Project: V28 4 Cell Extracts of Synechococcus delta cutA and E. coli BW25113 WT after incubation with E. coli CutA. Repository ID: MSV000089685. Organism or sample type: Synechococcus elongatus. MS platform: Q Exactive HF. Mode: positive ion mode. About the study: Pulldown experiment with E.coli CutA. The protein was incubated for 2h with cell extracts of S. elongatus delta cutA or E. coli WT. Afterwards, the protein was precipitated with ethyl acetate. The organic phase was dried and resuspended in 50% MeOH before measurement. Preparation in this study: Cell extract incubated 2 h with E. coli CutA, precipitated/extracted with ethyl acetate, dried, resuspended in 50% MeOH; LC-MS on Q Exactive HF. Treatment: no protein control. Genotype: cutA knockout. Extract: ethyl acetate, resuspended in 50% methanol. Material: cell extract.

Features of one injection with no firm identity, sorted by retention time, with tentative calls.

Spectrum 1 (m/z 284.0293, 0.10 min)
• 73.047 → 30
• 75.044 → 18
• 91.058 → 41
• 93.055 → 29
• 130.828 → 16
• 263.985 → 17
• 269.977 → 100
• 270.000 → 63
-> Fragments with one fitting formula: 93.055 C3H9O3+, 75.044 C3H7O2+. No formula scored well. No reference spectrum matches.

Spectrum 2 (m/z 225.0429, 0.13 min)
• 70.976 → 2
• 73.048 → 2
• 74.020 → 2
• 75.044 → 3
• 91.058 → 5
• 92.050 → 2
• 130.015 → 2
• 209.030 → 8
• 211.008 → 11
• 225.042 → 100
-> Fragments with one fitting formula: 92.050 C6H6N+, 75.044 C3H7O2+. No formula scored well. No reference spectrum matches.

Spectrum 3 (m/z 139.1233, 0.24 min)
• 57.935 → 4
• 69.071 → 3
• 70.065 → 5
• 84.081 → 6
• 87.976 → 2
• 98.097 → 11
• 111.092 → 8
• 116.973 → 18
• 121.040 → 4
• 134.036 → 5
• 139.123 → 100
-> Ion formula probably C8H15N2+. Confidence 0.60.
Assigned peaks: 139.123: C8H15N2+ precursor; 111.092: C6H11N2+; 98.097: C6H12N+; 84.081: C5H10N+; 70.065: C4H8N+; 69.071: C5H9+

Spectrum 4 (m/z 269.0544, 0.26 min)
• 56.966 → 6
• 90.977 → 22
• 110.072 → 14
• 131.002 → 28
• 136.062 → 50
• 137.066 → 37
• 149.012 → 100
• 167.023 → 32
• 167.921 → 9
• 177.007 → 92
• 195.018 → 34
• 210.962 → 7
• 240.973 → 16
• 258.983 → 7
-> Fragments with one fitting formula: 136.062 C5H6N5+, 110.072 C5H8N3+. No formula scored well. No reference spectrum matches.

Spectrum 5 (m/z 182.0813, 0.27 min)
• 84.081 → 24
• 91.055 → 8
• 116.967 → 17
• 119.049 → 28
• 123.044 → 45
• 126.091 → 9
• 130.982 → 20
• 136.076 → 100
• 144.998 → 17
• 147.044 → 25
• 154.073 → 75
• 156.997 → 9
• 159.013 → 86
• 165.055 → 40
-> [M+H]+ of C9H11NO3, probably Tyrosine, NC(Cc1ccc(O)cc1)C(=O)O. Class: Carboxylic acids and derivatives. Confidence 0.85.
Ranked candidates for C9H11NO3 [M+H]+: Tyrosine, NC(Cc1ccc(O)cc1)C(=O)O: 0.85; something else: 0.15
Assigned peaks: 165.055: C9H9O3+; 147.044: C9H7O2+; 136.076: C8H10NO+ tyrosine immonium; 126.091: C7H12NO+; 123.044: C7H7O2+; 119.049: C8H7O+; 91.055: C7H7+ benzyl/tropylium; 84.081: C5H10N+

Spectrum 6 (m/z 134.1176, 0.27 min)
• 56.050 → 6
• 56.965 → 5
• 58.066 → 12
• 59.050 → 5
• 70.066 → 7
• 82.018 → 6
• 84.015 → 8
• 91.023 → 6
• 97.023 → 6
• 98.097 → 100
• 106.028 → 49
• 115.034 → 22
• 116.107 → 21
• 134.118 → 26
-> Tentatively Diisopropanolamine, CC(O)CNCC(C)O (C6H15NO2, [M+H]+). This spectrum alone may not be enough to confirm it. Confidence 0.63.
Ranked candidates for C6H15NO2 [M+H]+: Diisopropanolamine, CC(O)CNCC(C)O: 0.63; something else: 0.37
Assigned peaks: 134.118: C6H16NO2+ precursor; 116.107: C6H14NO+; 98.097: C6H12N+; 70.066: C4H8N+; 59.050: C3H7O+; 58.066: C3H8N+; 56.050: C3H6N+

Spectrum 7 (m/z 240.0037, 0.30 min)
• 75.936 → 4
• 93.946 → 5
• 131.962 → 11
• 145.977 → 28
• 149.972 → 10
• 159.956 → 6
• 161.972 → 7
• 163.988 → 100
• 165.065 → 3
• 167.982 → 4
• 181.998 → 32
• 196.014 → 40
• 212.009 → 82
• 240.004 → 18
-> Reads as inorganic or metal-containing ion. Confidence 0.65.

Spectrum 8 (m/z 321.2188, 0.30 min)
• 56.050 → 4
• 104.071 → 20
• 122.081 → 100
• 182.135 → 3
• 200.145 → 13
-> Fragments with one fitting formula: 122.081 C4H12NO3+, 104.071 C4H10NO2+. No formula scored well. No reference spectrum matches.
